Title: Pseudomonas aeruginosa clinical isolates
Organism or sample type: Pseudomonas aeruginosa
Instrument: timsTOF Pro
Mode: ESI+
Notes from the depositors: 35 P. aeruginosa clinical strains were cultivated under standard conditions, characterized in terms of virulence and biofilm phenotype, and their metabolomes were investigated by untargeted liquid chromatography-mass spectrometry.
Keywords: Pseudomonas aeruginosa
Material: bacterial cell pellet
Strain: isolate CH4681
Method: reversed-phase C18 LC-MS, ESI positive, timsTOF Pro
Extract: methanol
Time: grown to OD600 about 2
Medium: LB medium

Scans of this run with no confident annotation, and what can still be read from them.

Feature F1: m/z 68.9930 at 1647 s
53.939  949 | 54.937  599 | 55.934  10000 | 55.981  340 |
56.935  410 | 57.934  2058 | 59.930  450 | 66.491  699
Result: Reads as inorganic or metal-containing ion. Estimated probability 0.80.

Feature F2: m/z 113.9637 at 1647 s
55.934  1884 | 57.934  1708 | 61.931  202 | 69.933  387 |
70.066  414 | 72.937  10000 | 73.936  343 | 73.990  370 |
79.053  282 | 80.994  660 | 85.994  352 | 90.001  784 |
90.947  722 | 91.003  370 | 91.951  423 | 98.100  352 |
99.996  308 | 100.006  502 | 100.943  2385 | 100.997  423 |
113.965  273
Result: Reads as inorganic or metal-containing ion. Estimated probability 0.80.

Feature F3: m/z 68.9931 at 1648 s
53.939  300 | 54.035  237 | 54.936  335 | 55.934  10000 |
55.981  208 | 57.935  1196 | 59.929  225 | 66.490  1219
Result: Reads as inorganic or metal-containing ion. Estimated probability 0.80.

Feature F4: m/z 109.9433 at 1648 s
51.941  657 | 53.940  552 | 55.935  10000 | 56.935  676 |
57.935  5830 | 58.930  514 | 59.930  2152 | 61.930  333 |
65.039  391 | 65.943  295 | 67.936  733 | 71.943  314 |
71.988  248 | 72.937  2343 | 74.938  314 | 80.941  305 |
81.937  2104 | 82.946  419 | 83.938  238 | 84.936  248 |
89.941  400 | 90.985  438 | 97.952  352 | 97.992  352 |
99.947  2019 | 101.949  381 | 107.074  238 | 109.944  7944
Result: Reads as inorganic or metal-containing ion. Estimated probability 0.80.

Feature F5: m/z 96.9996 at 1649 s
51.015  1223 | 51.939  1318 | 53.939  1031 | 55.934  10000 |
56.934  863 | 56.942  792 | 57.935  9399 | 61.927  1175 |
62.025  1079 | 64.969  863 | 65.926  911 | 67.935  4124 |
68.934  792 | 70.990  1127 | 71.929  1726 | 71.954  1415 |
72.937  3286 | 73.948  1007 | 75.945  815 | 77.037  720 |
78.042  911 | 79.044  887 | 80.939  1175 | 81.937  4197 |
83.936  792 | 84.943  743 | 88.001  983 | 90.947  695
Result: Reads as inorganic or metal-containing ion. Estimated probability 0.80.

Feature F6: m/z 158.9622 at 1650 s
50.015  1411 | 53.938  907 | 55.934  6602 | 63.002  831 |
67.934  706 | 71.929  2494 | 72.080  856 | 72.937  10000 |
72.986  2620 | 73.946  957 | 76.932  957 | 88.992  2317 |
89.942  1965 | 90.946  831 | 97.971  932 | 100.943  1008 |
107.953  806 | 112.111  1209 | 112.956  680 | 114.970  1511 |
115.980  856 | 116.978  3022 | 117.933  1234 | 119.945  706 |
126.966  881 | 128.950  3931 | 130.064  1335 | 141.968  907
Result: Reads as inorganic or metal-containing ion. Estimated probability 0.80.

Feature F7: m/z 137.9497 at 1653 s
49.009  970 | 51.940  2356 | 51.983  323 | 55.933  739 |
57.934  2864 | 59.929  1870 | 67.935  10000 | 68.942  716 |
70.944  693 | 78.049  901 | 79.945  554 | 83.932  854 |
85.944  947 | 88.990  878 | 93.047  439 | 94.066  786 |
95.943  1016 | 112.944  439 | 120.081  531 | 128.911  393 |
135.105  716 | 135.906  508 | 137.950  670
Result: Reads as inorganic or metal-containing ion. Estimated probability 0.65.

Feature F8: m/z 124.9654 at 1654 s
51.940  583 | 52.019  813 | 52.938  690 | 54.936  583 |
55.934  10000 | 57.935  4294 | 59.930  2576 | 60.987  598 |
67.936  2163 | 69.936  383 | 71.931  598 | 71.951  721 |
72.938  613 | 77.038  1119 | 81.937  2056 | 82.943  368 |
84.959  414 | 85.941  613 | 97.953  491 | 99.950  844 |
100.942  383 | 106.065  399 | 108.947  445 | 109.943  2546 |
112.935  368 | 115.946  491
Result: Reads as inorganic or metal-containing ion. Estimated probability 0.80.

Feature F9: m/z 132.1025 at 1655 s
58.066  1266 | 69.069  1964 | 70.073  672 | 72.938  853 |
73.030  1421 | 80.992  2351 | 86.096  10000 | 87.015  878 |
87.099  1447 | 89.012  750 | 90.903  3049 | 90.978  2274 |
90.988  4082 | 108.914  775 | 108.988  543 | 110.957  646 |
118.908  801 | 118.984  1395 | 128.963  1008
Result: Precursor loses CH2O2 to 86.096, C3H9N to 73.030. Low-mass fragments fit 86.096 C5H12N+, 69.069 C5H9+.

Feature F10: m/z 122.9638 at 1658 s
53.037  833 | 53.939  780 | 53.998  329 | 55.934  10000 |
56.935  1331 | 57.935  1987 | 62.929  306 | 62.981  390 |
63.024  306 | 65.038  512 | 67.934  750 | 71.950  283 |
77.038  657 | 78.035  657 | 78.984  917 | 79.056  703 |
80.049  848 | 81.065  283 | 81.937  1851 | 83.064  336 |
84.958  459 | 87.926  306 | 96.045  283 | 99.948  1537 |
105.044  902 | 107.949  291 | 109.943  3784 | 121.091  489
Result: Reads as inorganic or metal-containing ion. Estimated probability 0.80.

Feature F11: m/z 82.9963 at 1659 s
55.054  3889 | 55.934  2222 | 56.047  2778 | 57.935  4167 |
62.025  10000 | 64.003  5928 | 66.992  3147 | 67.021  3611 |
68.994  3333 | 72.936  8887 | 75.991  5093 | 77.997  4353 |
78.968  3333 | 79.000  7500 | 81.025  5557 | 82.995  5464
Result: Reads as inorganic or metal-containing ion. This scan alone may not settle the call. Estimated probability 0.71.

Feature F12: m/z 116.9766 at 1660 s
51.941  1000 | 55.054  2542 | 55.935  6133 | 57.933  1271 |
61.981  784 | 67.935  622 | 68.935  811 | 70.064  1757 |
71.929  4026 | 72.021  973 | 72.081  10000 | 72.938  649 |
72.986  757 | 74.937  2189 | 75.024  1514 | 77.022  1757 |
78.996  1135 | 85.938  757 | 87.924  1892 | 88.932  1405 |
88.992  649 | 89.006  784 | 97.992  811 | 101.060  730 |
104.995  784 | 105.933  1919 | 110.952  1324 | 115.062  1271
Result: Reads as inorganic or metal-containing ion. This scan alone may not settle the call. Estimated probability 0.78.

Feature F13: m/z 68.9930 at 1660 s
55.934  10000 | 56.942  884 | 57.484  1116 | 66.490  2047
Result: Reads as inorganic or metal-containing ion. This scan alone may not settle the call. Estimated probability 0.74.

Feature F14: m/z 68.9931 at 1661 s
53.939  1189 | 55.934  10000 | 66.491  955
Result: Reads as inorganic or metal-containing ion. This scan alone may not settle the call. Estimated probability 0.74.

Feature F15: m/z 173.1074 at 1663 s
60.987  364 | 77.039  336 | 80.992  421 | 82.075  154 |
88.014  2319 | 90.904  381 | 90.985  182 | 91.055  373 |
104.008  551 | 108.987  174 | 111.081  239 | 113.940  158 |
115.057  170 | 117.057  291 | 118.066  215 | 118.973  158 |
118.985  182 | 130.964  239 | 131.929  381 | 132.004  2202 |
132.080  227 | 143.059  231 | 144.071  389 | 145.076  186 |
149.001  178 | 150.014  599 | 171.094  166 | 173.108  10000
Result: Tentative composition C11H13N2+. This scan alone may not settle the call.
